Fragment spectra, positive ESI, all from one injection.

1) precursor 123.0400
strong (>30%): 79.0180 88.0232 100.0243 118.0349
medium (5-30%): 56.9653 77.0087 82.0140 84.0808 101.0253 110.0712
Probably not a sample metabolite as such: magnesium adduct ion, MgC4H7N2O+. A better scan would help confirm this. Retention time: 0.2 min.

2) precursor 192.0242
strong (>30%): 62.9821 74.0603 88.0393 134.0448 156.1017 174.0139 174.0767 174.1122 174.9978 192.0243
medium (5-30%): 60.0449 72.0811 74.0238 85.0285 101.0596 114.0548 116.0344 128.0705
Mass differences fit NH3 to 174.9978, H2O to 174.0139, C5H7NO3 to 62.9821. Retention time: 0.3 min.

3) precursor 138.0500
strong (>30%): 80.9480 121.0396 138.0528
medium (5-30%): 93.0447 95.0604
Unknown. Retention time: 0.3 min.

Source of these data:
Organism or sample type: Homo sapiens
MS platform: Q Exactive
Time: 10:00 h
Extract: 80% methanol
Material: saliva
Project: SEED - Saliva Dataset
Accession: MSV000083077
